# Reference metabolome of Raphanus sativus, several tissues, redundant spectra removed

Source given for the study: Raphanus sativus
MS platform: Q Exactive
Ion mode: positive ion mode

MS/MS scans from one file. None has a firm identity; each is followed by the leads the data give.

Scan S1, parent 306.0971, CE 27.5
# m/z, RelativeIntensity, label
130.0653, 1000, C9H8N+ (C6H8O6 lost)
306.0977, 35, precursor
Assignment: Likely formula C15H15NO6 ([M+H]+, ion C15H16NO6+).
Possible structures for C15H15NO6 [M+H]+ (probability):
O=C1OC2C(O)COC2(O)C1(O)Cc1c[nH]c2ccccc12 (26%)
O=C1OC2C(O)COC2(OCc2c[nH]c3ccccc23)C1O (6%)
something else (68%)

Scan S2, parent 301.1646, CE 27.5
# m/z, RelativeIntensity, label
57.0349, 119, 
67.0551, 216, C5H7+
79.0549, 226, C6H7+
81.0705, 159, C6H9+
83.0498, 114, C5H7O+
91.0548, 115, C7H7+
93.0705, 202, C7H9+
95.0498, 63, C6H7O+
95.0861, 65, C7H11+
97.0653, 60, C6H9O+
107.0496, 128, C7H7O+ (C8H18O5 lost)
107.0861, 89, C8H11+ (C7H14O6 lost)
111.0444, 127, C6H7O2+ (C9H18O4 lost)
119.0858, 77, C9H11+ (C6H14O6 lost)
121.1014, 181, C9H13+ (C6H12O6 lost)
135.1169, 128, C10H15+ (C5H10O6 lost)
145.1013, 169, C11H13+ (C4H12O6 lost)
163.1119, 193, C11H15O+ (C4H10O5 lost)
168.0055, 235, 
173.0962, 107, C12H13O+ (C3H12O5 lost)
181.1221, 102, C11H17O2+ (C4H8O4 lost)
186.0160, 138, 
191.1066, 105, C12H15O2+ (C3H10O4 lost)
209.1174, 161, C12H17O3+ (C3H8O3 lost)
227.1278, 62, C12H19O4+ (C3H6O2 lost)
283.1540, 69, C15H23O5+ (H2O lost)
286.0471, 1000, 
301.1643, 261, precursor
Assignment: Best ion formula, uncertain: C15H25O6+.

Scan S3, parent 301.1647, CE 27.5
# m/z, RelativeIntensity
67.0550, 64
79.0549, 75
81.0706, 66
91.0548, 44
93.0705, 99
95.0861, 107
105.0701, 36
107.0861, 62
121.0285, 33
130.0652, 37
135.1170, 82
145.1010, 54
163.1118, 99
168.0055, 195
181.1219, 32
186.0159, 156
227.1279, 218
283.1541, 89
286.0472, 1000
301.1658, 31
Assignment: Best ion formula, uncertain: C15H25O6+.

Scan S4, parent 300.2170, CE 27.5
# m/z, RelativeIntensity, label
55.0551, 59, C4H7+
67.0551, 71, C5H7+
69.0707, 885, C5H9+
69.9451, 62, 
73.0655, 143, C4H9O+
79.0549, 250, C6H7+
81.0706, 81, C6H9+
91.0548, 79, C7H7+
93.0703, 54, C7H9+
95.0861, 59, C7H11+
97.0654, 252, C6H9O+
105.0703, 80, C8H9+ (C8H21NO4 lost)
107.0860, 427, C8H11+ (C8H19NO4 lost)
115.0756, 84, C6H11O2+ (C10H19NO2 lost)
119.0859, 55, C9H11+ (C7H19NO4 lost)
125.0599, 77, C7H9O2+ (C9H21NO2 lost)
131.0859, 67, C10H11+ (C6H19NO4 lost)
133.1015, 59, C10H13+ (C6H17NO4 lost)
143.0704, 788, C7H11O3+ (C9H19NO lost)
145.1010, 94, C11H13+ (C5H17NO4 lost)
149.0236, 58, 
161.0811, 394, C7H13O4+ (C9H17N lost)
168.0054, 248, 
186.0163, 151, 
201.1643, 132, C15H21+ (CH9NO4 lost)
229.1590, 78, C16H21O+ (H9NO3 lost)
247.1693, 293, C16H23O2+ (2 H2O + NH3 lost)
286.0472, 1000, 
Assignment: Likely formula C16H26O4 ([M+NH4]+, ion C16H30NO4+).

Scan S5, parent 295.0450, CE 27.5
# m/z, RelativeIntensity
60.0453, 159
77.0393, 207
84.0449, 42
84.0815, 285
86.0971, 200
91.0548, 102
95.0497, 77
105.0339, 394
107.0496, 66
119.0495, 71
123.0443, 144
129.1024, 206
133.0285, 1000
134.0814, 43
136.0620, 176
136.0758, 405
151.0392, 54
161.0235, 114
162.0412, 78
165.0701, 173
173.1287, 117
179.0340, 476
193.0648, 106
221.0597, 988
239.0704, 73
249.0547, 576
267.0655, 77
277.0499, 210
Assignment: Fragments with one fitting formula: 162.0412 C6H4N5O+, 136.0620 C5H6N5+, 123.0443 C7H7O2+, 107.0496 C7H7O+, 95.0497 C6H7O+, 91.0548 C7H7+, 86.0971 C5H12N+, 84.0815 C5H10N+.

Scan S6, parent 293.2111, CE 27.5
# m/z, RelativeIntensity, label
53.0394, 329, C4H5+
55.0187, 264, C3H3O+
55.0551, 381, C4H7+
67.0550, 710, C5H7+
69.0708, 493, C5H9+
79.0548, 541, C6H7+
81.0342, 551, C5H5O+
81.0706, 945, C6H9+
83.0498, 210, C5H7O+
91.0548, 704, C7H7+
93.0705, 535, C7H9+
95.0494, 241, C6H7O+ (C12H22O2 lost)
95.0861, 533, C7H11+ (C11H18O3 lost)
97.0654, 219, C6H9O+ (C12H20O2 lost)
105.0703, 1000, C8H9+ (C10H20O3 lost)
107.0496, 421, C7H7O+ (C11H22O2 lost)
107.0860, 281, C8H11+ (C10H18O3 lost)
117.0702, 213, C9H9+ (C9H20O3 lost)
119.0857, 613, C9H11+ (C9H18O3 lost)
121.1016, 195, C9H13+ (C9H16O3 lost)
123.0809, 214, C8H11O+ (C10H18O2 lost)
131.0855, 250, C10H11+ (C8H18O3 lost)
133.1013, 451, C10H13+ (C8H16O3 lost)
135.1169, 178, C10H15+ (C8H14O3 lost)
145.1013, 224, C11H13+ (C7H16O3 lost)
147.1168, 258, C11H15+ (C7H14O3 lost)
275.2005, 936, C18H27O2+ (H2O lost)
293.2107, 417, precursor
Assignment: Likely formula C18H28O3 ([M+H]+, ion C18H29O3+). Class: Fatty Acyls.

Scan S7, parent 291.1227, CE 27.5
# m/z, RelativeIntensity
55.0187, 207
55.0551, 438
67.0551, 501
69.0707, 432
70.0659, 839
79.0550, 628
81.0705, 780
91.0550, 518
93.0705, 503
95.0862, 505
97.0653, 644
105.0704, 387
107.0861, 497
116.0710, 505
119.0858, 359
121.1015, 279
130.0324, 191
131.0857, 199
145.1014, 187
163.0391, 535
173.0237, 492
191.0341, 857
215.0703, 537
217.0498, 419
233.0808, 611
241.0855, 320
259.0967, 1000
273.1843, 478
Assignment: Mass differences fit CH4O to 259.0967. Fragments with one fitting formula: 145.1014 C11H13+, 131.0857 C10H11+, 121.1015 C9H13+, 119.0858 C9H11+, 116.0710 C5H10NO2+, 107.0861 C8H11+, 105.0704 C8H9+, 97.0653 C6H9O+, 95.0862 C7H11+, 93.0705 C7H9+, 81.0705 C6H9+.

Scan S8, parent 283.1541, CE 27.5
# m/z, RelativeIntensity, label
55.0551, 184, C4H7+
57.0344, 179, C3H5O+
67.0551, 315, C5H7+
69.0707, 127, C5H9+
79.0549, 435, C6H7+
81.0706, 280, C6H9+
83.0498, 75, C5H7O+
83.0862, 102, C6H11+
91.0548, 157, C7H7+ (C8H16O5 lost)
93.0705, 450, C7H9+ (C8H14O5 lost)
95.0498, 114, C6H7O+ (C9H16O4 lost)
95.0861, 432, C7H11+ (C8H12O5 lost)
105.0704, 106, C8H9+ (C7H14O5 lost)
107.0497, 139, C7H7O+ (C8H16O4 lost)
107.0860, 313, C8H11+ (C7H12O5 lost)
117.0700, 158, C9H9+ (C6H14O5 lost)
119.0858, 111, C9H11+ (C6H12O5 lost)
121.1014, 169, C9H13+ (C6H10O5 lost)
135.1170, 602, C10H15+ (C5H8O5 lost)
145.1013, 348, C11H13+ (C4H10O5 lost)
163.1119, 730, C11H15O+ (C4H8O4 lost)
181.1226, 162, C11H17O2+ (C4H6O3 lost)
192.0894, 114, 
209.1174, 96, C12H17O3+ (C3H6O2 lost)
220.0838, 104, 
227.1278, 1000, C12H19O4+ (C3H4O lost)
252.1100, 94, 
283.1536, 512, precursor
Assignment: Likely formula C15H22O5 ([M+H]+, ion C15H23O5+).

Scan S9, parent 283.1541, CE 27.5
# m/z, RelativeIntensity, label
55.0551, 129, C4H7+
57.0344, 138, C3H5O+
67.0551, 233, C5H7+
69.0706, 104, C5H9+
79.0549, 338, C6H7+
81.0706, 205, C6H9+
83.0499, 54, C5H7O+
83.0862, 98, C6H11+
91.0548, 121, C7H7+ (C8H16O5 lost)
93.0705, 463, C7H9+ (C8H14O5 lost)
95.0497, 97, C6H7O+ (C9H16O4 lost)
95.0861, 383, C7H11+ (C8H12O5 lost)
97.0288, 51, C5H5O2+ (C10H18O3 lost)
97.0655, 71, C6H9O+ (C9H14O4 lost)
99.0446, 44, C5H7O2+ (C10H16O3 lost)
105.0703, 82, C8H9+ (C7H14O5 lost)
107.0495, 98, C7H7O+ (C8H16O4 lost)
107.0859, 319, C8H11+ (C7H12O5 lost)
117.0701, 104, C9H9+ (C6H14O5 lost)
119.0857, 110, C9H11+ (C6H12O5 lost)
121.0649, 68, C8H9O+ (C7H14O4 lost)
121.1014, 180, C9H13+ (C6H10O5 lost)
135.1169, 497, C10H15+ (C5H8O5 lost)
145.1012, 303, C11H13+ (C4H10O5 lost)
163.1118, 695, C11H15O+ (C4H8O4 lost)
181.1224, 147, C11H17O2+ (C4H6O3 lost)
227.1278, 1000, C12H19O4+ (C3H4O lost)
283.1545, 342, precursor
Assignment: Likely formula C15H22O5 ([M+H]+, ion C15H23O5+).

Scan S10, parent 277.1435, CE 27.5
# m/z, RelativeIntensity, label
55.0551, 149, C4H7+
121.0286, 38, 
149.0235, 1000, C8H5O3+ (C8H16O lost)
Assignment: Likely formula C16H20O4 ([M+H]+, ion C16H21O4+). Class: Benzene and substituted derivatives.
Possible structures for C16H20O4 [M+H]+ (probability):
Phthalic acid, isobutyl 2-methylallyl ester, C=C(C)COC(=O)c1ccccc1C(=O)OCC(C)C (9%)
C=C(C)COC(=O)c1ccccc1C(=O)OCCCC (in silico) (4%)
something else (87%)

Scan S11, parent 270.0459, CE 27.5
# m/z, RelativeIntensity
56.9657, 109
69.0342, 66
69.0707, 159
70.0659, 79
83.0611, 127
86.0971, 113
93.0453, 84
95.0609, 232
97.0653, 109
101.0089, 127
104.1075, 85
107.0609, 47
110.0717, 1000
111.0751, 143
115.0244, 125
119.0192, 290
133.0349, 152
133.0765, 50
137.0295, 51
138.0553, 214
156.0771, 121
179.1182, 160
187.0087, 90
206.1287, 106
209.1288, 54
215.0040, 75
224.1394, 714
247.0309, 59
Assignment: Not annotated.

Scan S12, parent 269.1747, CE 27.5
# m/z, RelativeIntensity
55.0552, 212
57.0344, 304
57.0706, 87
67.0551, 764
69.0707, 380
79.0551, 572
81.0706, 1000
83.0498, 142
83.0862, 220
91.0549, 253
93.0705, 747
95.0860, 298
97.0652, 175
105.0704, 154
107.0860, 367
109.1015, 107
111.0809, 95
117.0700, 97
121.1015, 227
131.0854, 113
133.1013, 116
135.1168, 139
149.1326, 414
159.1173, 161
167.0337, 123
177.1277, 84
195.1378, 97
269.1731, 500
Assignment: Fragments with one fitting formula: 149.1326 C11H17+, 135.1168 C10H15+, 133.1013 C10H13+, 121.1015 C9H13+, 111.0809 C7H11O+, 109.1015 C8H13+, 107.0860 C8H11+, 105.0704 C8H9+, 97.0652 C6H9O+, 95.0860 C7H11+, 93.0705 C7H9+, 91.0549 C7H7+, 83.0862 C6H11+, 83.0498 C5H7O+.

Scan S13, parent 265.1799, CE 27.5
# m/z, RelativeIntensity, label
55.0551, 147, C4H7+
67.0551, 288, C5H7+ (C11H18O3 lost)
69.0707, 359, C5H9+ (C11H16O3 lost)
79.0550, 712, C6H7+ (C10H18O3 lost)
81.0706, 262, C6H9+ (C10H16O3 lost)
91.0548, 274, C7H7+ (C9H18O3 lost)
93.0705, 450, C7H9+ (C9H16O3 lost)
95.0861, 209, C7H11+ (C9H14O3 lost)
97.0654, 131, C6H9O+ (C10H16O2 lost)
105.0704, 196, C8H9+ (C8H16O3 lost)
107.0497, 195, C7H7O+ (C9H18O2 lost)
107.0860, 355, C8H11+ (C8H14O3 lost)
117.0701, 126, C9H9+ (C7H16O3 lost)
119.0859, 248, C9H11+ (C7H14O3 lost)
121.1014, 125, C9H13+ (C7H12O3 lost)
122.0718, 115, 
131.0858, 335, C10H11+ (C6H14O3 lost)
133.1012, 236, C10H13+ (C6H12O3 lost)
143.0704, 308, C7H11O3+ (C9H14 lost)
145.1013, 206, C11H13+ (C5H12O3 lost)
149.0963, 1000, C10H13O+ (C6H12O2 lost)
159.1170, 193, C12H15+ (C4H10O3 lost)
161.0815, 96, 
173.1328, 120, C13H17+ (C3H8O3 lost)
201.1638, 522, C15H21+ (CH2O2 + H2O lost)
229.1592, 203, C16H21O+ (2 H2O lost)
247.1695, 165, C16H23O2+ (H2O lost)
265.1790, 96, precursor
Assignment: A weak lead: FA 16:4;O, C16H24O3, [M+H]+.

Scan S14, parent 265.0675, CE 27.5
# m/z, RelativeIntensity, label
55.0550, 36, 
58.9959, 37, 
70.0659, 1000, C4H8N+ (C5H9NO3S2 lost)
72.0816, 39, 
76.0223, 61, C2H6NS+ (C7H11NO3S lost)
84.0451, 41, C4H6NO+ (C5H11NO2S2 lost)
84.0815, 33, 
86.0971, 75, C5H12N+ (C4H5NO3S2 lost)
101.0425, 42, C5H9S+ (C4H8N2O3S lost)
116.0531, 151, C5H10NS+ (C4H7NO3S lost)
120.0115, 32, 
120.0810, 67, C8H10N+ (CH7NO3S2 lost)
122.0272, 73, C3H8NO2S+ (C6H9NOS lost)
122.0715, 125, 
144.0477, 34, 
192.0655, 35, 
Assignment: Best ion formula, uncertain: C9H17N2O3S2+.

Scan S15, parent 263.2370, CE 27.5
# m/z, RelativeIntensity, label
55.0551, 176, C4H7+
57.0708, 125, C4H9+
67.0551, 847, C5H7+ (C13H24O lost)
69.0707, 158, C5H9+ (C13H22O lost)
71.0864, 77, C5H11+ (C13H20O lost)
79.0550, 217, C6H7+ (C12H24O lost)
81.0706, 1000, C6H9+ (C12H22O lost)
83.0862, 156, C6H11+ (C12H20O lost)
91.0548, 186, C7H7+ (C11H24O lost)
93.0704, 231, C7H9+ (C11H22O lost)
95.0861, 824, C7H11+ (C11H20O lost)
97.0654, 75, C6H9O+ (C12H22 lost)
105.0704, 118, C8H9+ (C10H22O lost)
107.0860, 140, C8H11+ (C10H20O lost)
109.1016, 399, C8H13+ (C10H18O lost)
119.0858, 134, C9H11+ (C9H20O lost)
121.1015, 137, C9H13+ (C9H18O lost)
123.1171, 206, C9H15+ (C9H16O lost)
133.1014, 147, C10H13+ (C8H18O lost)
135.1170, 86, C10H15+ (C8H16O lost)
147.1171, 93, C11H15+ (C7H16O lost)
149.1325, 82, C11H17+ (C7H14O lost)
151.1482, 81, C11H19+ (C7H12O lost)
161.1328, 111, C12H17+ (C6H14O lost)
163.1483, 72, C12H19+ (C6H12O lost)
165.1636, 74, C12H21+ (C6H10O lost)
245.2265, 298, C18H29+ (H2O lost)
263.2370, 677, precursor
Assignment: Composition C18H31O+; not identified further. Class: Fatty Acyls.

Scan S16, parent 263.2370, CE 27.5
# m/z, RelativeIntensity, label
55.0551, 156, C4H7+
57.0707, 124, C4H9+
67.0551, 830, C5H7+ (C13H24O lost)
69.0707, 168, C5H9+ (C13H22O lost)
79.0549, 221, C6H7+ (C12H24O lost)
81.0706, 1000, C6H9+ (C12H22O lost)
83.0862, 135, C6H11+ (C12H20O lost)
91.0548, 174, C7H7+ (C11H24O lost)
93.0705, 247, C7H9+ (C11H22O lost)
95.0861, 832, C7H11+ (C11H20O lost)
97.0651, 96, C6H9O+ (C12H22 lost)
105.0704, 118, C8H9+ (C10H22O lost)
107.0859, 153, C8H11+ (C10H20O lost)
109.1015, 489, C8H13+ (C10H18O lost)
119.0858, 117, C9H11+ (C9H20O lost)
121.1015, 185, C9H13+ (C9H18O lost)
123.1171, 188, C9H15+ (C9H16O lost)
133.1012, 160, C10H13+ (C8H18O lost)
135.1171, 110, C10H15+ (C8H16O lost)
147.1168, 115, C11H15+ (C7H16O lost)
149.1324, 85, C11H17+ (C7H14O lost)
151.1481, 90, C11H19+ (C7H12O lost)
161.1325, 98, C12H17+ (C6H14O lost)
163.1482, 81, C12H19+ (C6H12O lost)
165.1640, 103, C12H21+ (C6H10O lost)
175.1485, 75, C13H19+ (C5H12O lost)
245.2266, 311, C18H29+ (H2O lost)
263.2370, 687, precursor
Assignment: Composition C18H31O+; not identified further. Class: Fatty Acyls.

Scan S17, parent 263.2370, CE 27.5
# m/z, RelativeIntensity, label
55.0551, 149, C4H7+
57.0708, 123, C4H9+
67.0551, 908, C5H7+ (C13H24O lost)
69.0708, 189, C5H9+ (C13H22O lost)
79.0550, 216, C6H7+ (C12H24O lost)
81.0706, 1000, C6H9+ (C12H22O lost)
83.0862, 144, C6H11+ (C12H20O lost)
91.0548, 185, C7H7+ (C11H24O lost)
93.0705, 250, C7H9+ (C11H22O lost)
95.0861, 884, C7H11+ (C11H20O lost)
97.1016, 78, C7H13+ (C11H18O lost)
105.0703, 157, C8H9+ (C10H22O lost)
107.0861, 153, C8H11+ (C10H20O lost)
109.1016, 457, C8H13+ (C10H18O lost)
119.0860, 155, C9H11+ (C9H20O lost)
121.1014, 177, C9H13+ (C9H18O lost)
123.1171, 185, C9H15+ (C9H16O lost)
133.1014, 157, C10H13+ (C8H18O lost)
135.1172, 92, C10H15+ (C8H16O lost)
147.1168, 97, C11H15+ (C7H16O lost)
149.1326, 105, C11H17+ (C7H14O lost)
151.1483, 86, C11H19+ (C7H12O lost)
161.1326, 115, C12H17+ (C6H14O lost)
163.1484, 89, C12H19+ (C6H12O lost)
165.1640, 100, C12H21+ (C6H10O lost)
175.1480, 80, C13H19+ (C5H12O lost)
245.2265, 297, C18H29+ (H2O lost)
263.2371, 683, precursor
Assignment: Composition C18H31O+; not identified further. Class: Fatty Acyls.

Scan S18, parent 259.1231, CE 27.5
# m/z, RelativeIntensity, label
57.0707, 37, 
130.0653, 1000, C9H8N+ (C9H7N lost)
259.1229, 106, precursor
Assignment: Best ion formula, uncertain: C18H15N2+.

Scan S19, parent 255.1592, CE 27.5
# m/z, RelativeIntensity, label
55.0551, 284, C4H7+
57.0344, 514, C3H5O+ (C11H18O3 lost)
67.0551, 840, C5H7+ (C9H16O4 lost)
69.0707, 267, C5H9+ (C9H14O4 lost)
71.0499, 93, C4H7O+ (C10H16O3 lost)
79.0550, 819, C6H7+ (C8H16O4 lost)
81.0342, 118, C5H5O+ (C9H18O3 lost)
81.0706, 389, C6H9+ (C8H14O4 lost)
83.0498, 265, C5H7O+ (C9H16O3 lost)
83.0863, 84, C6H11+ (C8H12O4 lost)
91.0548, 340, C7H7+ (C7H16O4 lost)
93.0705, 841, C7H9+ (C7H14O4 lost)
95.0495, 90, C6H7O+ (C8H16O3 lost)
95.0860, 105, C7H11+ (C7H12O4 lost)
97.0654, 215, C6H9O+ (C8H14O3 lost)
97.1017, 130, C7H13+ (C7H10O4 lost)
98.9847, 260, 
105.0702, 73, C8H9+ (C6H14O4 lost)
107.0860, 556, C8H11+ (C6H12O4 lost)
109.1015, 90, C8H13+ (C6H10O4 lost)
117.0701, 92, C9H9+ (C5H14O4 lost)
119.0857, 103, C9H11+ (C5H12O4 lost)
121.1016, 119, C9H13+ (C5H10O4 lost)
135.1170, 1000, C10H15+ (C4H8O4 lost)
145.1013, 202, C11H13+ (C3H10O4 lost)
163.1120, 140, C11H15O+ (C3H8O3 lost)
181.1224, 177, C11H17O2+ (C3H6O2 lost)
255.1586, 601, precursor
Assignment: Likely formula C14H22O4 ([M+H]+, ion C14H23O4+).
